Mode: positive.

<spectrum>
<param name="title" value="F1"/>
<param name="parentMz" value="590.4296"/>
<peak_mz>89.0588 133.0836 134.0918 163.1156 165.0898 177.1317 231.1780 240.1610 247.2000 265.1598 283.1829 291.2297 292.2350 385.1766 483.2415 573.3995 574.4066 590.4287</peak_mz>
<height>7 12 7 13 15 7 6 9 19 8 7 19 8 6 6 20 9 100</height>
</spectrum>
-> Ion formula C31H60NO9+; adduct and structure open. A better scan would help confirm this. RT = 385 s

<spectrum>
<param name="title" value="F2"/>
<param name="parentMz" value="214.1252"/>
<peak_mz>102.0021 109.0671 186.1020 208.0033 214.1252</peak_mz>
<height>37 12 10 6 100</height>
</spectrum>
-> Best ion formula, uncertain: C11H20NOS+. A better scan would help confirm this. RT = 305 s

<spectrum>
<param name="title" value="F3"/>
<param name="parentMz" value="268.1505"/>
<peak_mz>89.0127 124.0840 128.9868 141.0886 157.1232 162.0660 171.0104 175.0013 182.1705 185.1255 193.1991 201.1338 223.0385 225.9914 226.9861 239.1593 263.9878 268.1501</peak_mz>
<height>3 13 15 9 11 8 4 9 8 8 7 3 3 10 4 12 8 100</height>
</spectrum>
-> Ion formula C12H23NNaO4+; adduct and structure open. Another ion of the same compound would help confirm this. RT = 205 s

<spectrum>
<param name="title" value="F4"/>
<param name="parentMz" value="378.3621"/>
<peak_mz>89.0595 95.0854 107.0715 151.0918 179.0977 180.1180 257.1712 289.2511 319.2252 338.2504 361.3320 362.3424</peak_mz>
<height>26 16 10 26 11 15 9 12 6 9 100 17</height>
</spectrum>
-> Small ions: 95.0854 C7H11+, 89.0595 C4H9O2+. Commonly read as 89.0595 (polyethylene glycol unit), though other structures fit. RT = 457 s

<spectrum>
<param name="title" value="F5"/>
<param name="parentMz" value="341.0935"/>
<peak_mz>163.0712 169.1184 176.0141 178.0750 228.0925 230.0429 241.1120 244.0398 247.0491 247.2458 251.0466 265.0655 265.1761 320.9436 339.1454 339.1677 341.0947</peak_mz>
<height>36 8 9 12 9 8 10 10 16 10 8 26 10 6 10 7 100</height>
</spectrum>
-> Tentative formulas, best first: C18H14FN2O4+ (68% of fragment height). RT = 368 s

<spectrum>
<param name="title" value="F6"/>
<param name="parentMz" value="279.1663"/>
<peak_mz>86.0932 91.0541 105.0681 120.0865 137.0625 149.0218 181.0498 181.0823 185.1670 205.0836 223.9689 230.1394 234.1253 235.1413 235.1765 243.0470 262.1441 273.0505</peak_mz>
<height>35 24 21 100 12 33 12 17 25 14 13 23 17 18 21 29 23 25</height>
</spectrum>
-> Neutral losses: CO2 to 235.1765. RT = 168 s

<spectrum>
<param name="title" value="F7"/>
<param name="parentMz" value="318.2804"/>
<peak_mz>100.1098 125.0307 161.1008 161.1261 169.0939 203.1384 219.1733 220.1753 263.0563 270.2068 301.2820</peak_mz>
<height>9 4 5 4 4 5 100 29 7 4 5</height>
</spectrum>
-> Tentative formulas, best first: C21H36NO+ (25% of fragment height). RT = 288 s

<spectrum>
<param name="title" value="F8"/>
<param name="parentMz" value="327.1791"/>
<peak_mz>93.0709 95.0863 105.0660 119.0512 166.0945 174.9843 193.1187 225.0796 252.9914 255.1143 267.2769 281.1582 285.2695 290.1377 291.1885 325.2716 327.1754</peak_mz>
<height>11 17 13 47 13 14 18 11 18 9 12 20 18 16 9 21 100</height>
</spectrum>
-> Ion formula C15H28NaO6+; adduct and structure open. Another ion of the same compound would help confirm this. RT = 299 s

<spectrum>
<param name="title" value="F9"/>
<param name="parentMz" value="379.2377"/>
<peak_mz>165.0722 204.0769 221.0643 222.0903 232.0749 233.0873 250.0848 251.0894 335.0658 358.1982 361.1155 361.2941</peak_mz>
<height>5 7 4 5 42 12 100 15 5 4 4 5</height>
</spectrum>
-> [M+NH4]+ of C24H27NO2, probably Octocrylene, CCCCC(CC)COC(=O)C(C#N)=C(c1ccccc1)c1ccccc1. A better scan would help confirm this. RT = 433 s.
Structure candidates for C24H27NO2 [M+NH4]+, most likely first: Octocrylene, CCCCC(CC)COC(=O)C(C#N)=C(c1ccccc1)c1ccccc1, p=0.89 | something else, p=0.11
Assigned peaks: 250.0848: C16H12NO2+ (*OC(=O)C(C#N)=C(c1ccccc1)c1ccccc1) | 222.0903: C15H12NO+

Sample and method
Organism or sample type: Homo sapiens
MS platform: maXis
Preparation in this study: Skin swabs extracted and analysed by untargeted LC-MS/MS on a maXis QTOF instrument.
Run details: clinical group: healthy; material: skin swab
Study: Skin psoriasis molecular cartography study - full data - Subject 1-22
Keywords: Skin, Psoriasis
Repository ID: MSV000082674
